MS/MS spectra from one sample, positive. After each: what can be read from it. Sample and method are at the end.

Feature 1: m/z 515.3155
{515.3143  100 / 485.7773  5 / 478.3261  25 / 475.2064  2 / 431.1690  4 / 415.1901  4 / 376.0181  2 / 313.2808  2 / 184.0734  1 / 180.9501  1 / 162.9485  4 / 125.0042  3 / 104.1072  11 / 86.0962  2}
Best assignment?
Fragments with one fitting formula: 104.1072 C5H14NO+, 86.0962 C5H12N+. Possible markers: 104.1072 (choline). Formula: undetermined. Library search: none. Elutes at 1.5 min.

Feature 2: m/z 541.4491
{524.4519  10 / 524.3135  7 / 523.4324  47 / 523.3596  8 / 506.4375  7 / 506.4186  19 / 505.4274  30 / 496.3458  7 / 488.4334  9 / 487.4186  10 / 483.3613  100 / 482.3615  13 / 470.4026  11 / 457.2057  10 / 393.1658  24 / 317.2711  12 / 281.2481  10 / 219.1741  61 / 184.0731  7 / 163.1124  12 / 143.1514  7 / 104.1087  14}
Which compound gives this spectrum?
Mass differences fit 2 H2O to 505.4274, 3 H2O to 487.4186. Tentative composition C32H61O6+. This ion alone may not settle the call. Elutes at 1.9 min.

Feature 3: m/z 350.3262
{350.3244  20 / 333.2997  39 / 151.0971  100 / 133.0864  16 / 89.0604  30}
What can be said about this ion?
Mass differences fit NH3 to 333.2997. Fragment formulas: 333.2997 C19H41O4+, 151.0971 C6H15O4+. [M+NH4]+ of C19H40O4; a weak lead is 2-[2-(2-tridecoxyethoxy)ethoxy]ethanol, CCCCCCCCCCCCCOCCOCCOCCO or something close to it. Class: Organooxygen compounds. Estimated probability 0.51. Elutes at 2.3 min.
Candidates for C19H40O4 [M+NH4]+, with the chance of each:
  2-[2-(2-tridecoxyethoxy)ethoxy]ethanol, CCCCCCCCCCCCCOCCOCCOCCO: 0.51
  something else: 0.49

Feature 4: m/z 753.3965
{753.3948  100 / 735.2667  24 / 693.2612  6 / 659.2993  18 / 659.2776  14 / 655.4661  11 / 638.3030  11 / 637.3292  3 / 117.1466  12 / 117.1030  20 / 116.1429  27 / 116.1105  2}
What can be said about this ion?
Fragments with one fitting formula: 117.1030 C5H13N2O+, 116.1429 C7H18N+. Formula: undetermined. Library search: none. Elutes at 2.6 min.

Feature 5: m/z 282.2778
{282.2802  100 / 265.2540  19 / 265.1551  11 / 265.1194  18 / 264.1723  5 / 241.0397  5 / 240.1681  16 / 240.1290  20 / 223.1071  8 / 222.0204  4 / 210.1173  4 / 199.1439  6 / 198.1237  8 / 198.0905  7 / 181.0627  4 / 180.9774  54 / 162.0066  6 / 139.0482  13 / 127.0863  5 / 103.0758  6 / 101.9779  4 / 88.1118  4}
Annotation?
Tentative composition C18H36NO+. This scan alone may not settle the call. Elutes at 2.7 min.

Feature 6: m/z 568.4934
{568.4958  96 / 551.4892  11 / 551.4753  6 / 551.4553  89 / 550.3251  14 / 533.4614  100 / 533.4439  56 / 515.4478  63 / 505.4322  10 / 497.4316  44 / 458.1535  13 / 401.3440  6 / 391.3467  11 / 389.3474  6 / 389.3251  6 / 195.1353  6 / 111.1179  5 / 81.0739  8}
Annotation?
Formula candidates: C34H66NO5+ (53% of fragment height). Assuming C34H66NO5+: peaks explained: 533.4614 C34H61O4+, 515.4478 C34H59O3+, 389.3251 C22H45O5+, 111.1179 C8H15+. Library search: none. Elutes at 2.9 min.

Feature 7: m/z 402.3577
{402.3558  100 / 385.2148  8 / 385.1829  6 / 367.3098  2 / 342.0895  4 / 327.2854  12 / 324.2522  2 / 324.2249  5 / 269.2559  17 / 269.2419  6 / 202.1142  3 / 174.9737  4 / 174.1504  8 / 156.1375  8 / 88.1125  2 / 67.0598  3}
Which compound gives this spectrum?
Fragments with one fitting formula: 174.1504 C9H20NO2+, 88.1125 C5H14N+. Formula: undetermined. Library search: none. Elutes at 3.1 min.

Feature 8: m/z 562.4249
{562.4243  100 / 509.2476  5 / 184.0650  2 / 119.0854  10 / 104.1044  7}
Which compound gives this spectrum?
Tentative composition C30H61NO6P+. Elutes at 3.1 min.

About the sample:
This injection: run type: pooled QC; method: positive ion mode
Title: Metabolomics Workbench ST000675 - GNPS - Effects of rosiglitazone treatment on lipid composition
